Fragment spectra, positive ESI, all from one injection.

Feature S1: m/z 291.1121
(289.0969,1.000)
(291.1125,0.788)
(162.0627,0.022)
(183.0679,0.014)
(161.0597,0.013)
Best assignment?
Ion formula probably C18H15N2O2+. This scan alone may not settle the call. It comes off at 4.4 min.

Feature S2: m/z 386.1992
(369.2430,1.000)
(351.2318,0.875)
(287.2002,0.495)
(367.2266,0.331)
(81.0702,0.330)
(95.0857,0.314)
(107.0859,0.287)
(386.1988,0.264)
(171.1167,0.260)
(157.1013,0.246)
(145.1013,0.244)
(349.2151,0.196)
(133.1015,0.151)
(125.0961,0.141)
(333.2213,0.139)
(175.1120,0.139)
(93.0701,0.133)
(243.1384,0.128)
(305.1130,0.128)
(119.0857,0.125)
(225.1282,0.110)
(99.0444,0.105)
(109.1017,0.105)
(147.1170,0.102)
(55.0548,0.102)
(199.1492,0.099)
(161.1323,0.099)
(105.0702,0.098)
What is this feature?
By mass alone: 171.1167 C13H15+, 161.1323 C12H17+, 157.1013 C12H13+, 147.1170 C11H15+, 145.1013 C11H13+, 133.1015 C10H13+, 125.0961 C8H13O+, 119.0857 C9H11+, 109.1017 C8H13+, 107.0859 C8H11+, 105.0702 C8H9+, 99.0444 C5H7O2+, 95.0857 C7H11+, 93.0701 C7H9+, 81.0702 C6H9+, 55.0548 C4H7+. It comes off at 4.4 min.

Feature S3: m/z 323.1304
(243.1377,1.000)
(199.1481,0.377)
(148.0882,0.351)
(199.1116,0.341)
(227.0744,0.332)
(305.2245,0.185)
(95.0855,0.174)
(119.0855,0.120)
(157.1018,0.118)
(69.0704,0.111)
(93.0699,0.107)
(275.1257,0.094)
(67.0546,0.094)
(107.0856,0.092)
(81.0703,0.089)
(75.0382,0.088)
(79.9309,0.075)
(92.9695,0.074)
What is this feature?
Tentative formulas, best first: C17H23O4S+, score 0.66. Top candidate: [M+H]+ of C17H22O4S. If C17H23O4S+: peaks explained: 243.1377 C16H19O2+, 227.0744 C11H15O3S+, 199.1481 C15H19+, 199.1116 C14H15O+, 157.1018 C12H13+, 119.0855 C9H11+, 107.0856 C8H11+, 95.0855 C7H11+, 93.0699 C7H9+, 81.0703 C6H9+, 69.0704 C5H9+, 67.0546 C5H7+. It comes off at 4.4 min.

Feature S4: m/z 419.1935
(294.1097,1.000) C16H17NNaO3+
(419.1937,0.419) C23H28N2NaO4+ precursor
(313.1524,0.313) C16H22N2NaO3+
(148.0734,0.202) C7H11NNaO+
(295.1135,0.085)
(269.1628,0.068) C15H22N2NaO+
(107.0856,0.047) C8H11+
(276.0999,0.041) C16H15NNaO2+
(81.0700,0.040) C6H9+
(109.1012,0.034)
(121.1015,0.033)
(95.0854,0.031)
(93.0702,0.031)
(119.0860,0.026)
(199.1489,0.025)
(147.1179,0.024)
(105.0697,0.024)
(188.0688,0.023)
(173.1313,0.023)
(223.1352,0.023)
(311.6895,0.022)
(171.1167,0.020)
(136.8903,0.020)
(145.1007,0.019)
(85.0651,0.019)
(85.0051,0.018)
(194.8210,0.018)
(67.9484,0.017)
Which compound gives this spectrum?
Likely formula C23H28N2O4 ([M+Na]+, ion C23H28N2NaO4+). It comes off at 4.4 min.

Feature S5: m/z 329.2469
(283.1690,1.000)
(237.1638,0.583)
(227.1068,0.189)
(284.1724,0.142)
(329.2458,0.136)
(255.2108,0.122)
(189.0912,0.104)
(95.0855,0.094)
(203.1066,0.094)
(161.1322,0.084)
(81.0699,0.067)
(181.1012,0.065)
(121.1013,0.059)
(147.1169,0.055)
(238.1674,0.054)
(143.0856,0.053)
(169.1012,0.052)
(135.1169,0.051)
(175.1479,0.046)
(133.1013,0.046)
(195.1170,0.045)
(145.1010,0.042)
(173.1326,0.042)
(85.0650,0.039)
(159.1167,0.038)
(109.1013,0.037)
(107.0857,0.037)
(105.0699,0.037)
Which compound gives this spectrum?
Ion formula probably C22H33O2+. The call may need more than this one scan. Much of the strong signal is not assigned to this ion. It comes off at 4.4 min.

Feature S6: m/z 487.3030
(487.3017,1.000) C27H44NaO6+ precursor
(397.3102,0.423)
(447.2715,0.348) C24H40NaO6+
(109.1013,0.309) C8H13+
(95.0856,0.251) C7H11+
(379.2985,0.235) C25H40NaO+
(415.3182,0.229) C25H44NaO3+
(145.1015,0.135) C11H13+
(159.1164,0.122) C12H15+
(398.3134,0.121)
(469.2901,0.120)
(180.1021,0.112)
(451.2810,0.104)
(121.1010,0.103) C9H13+
(81.0702,0.099) C6H9+
(107.0856,0.093) C8H11+
(416.3253,0.080)
(362.9617,0.074)
(131.0855,0.073) C10H11+
(171.1174,0.072) C13H15+
(93.0698,0.071) C7H9+
(380.3037,0.067)
(133.1016,0.067) C10H13+
(149.1328,0.065) C11H17+
(123.1166,0.065) C9H15+
(393.2119,0.061)
(227.1810,0.058)
(69.0703,0.058) C5H9+
Identity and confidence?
Ion formula probably C27H44NaO6+. It comes off at 4.4 min.

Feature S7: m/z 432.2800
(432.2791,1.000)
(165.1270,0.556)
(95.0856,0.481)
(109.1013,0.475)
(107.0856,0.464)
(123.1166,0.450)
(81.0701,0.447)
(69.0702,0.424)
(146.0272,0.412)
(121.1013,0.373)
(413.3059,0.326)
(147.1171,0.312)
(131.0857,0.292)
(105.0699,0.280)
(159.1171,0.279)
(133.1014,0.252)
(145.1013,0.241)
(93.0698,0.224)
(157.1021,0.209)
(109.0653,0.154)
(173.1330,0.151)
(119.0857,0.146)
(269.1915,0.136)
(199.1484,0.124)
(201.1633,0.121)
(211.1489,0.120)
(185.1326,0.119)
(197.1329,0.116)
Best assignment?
[M+Na]+ of C24H40O5; a weak lead is Muricholic acid, CC(CCC(=O)O)C1CCC2C3C(O)C(O)C4CC(O)CCC4(C)C3CCC12C or something close to it. The selected precursor is its M+1 isotope peak. It comes off at 4.4 min.

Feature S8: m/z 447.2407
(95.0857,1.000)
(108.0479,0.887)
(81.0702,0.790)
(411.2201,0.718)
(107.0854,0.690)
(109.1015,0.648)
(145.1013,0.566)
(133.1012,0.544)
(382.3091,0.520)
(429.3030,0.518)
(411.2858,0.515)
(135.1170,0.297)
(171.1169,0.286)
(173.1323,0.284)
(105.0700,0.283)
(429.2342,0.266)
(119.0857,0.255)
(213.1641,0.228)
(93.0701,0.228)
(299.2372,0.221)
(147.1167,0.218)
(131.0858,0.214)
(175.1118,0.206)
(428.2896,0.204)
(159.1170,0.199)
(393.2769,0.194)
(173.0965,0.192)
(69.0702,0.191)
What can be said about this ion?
Neutral losses: 2 H2O to 411.2201. By mass alone: 173.1323 C13H17+, 171.1169 C13H15+, 159.1170 C12H15+, 147.1167 C11H15+, 145.1013 C11H13+, 135.1170 C10H15+, 133.1012 C10H13+, 131.0858 C10H11+, 119.0857 C9H11+, 109.1015 C8H13+, 107.0854 C8H11+, 105.0700 C8H9+, 95.0857 C7H11+, 93.0701 C7H9+, 81.0702 C6H9+, 69.0702 C5H9+. It comes off at 4.4 min.

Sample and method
Sample origin: Rattus norvegicus
Mass spectrometer: Q Exactive
Preparation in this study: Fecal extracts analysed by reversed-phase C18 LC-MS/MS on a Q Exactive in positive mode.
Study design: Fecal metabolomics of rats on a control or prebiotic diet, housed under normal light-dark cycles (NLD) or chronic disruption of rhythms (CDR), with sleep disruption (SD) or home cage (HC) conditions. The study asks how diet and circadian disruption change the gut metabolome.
This injection: setting: normal light-dark cycle; material: feces; treatment: prebiotic diet
Project: ONR Primary - Rat - fecal
Accession: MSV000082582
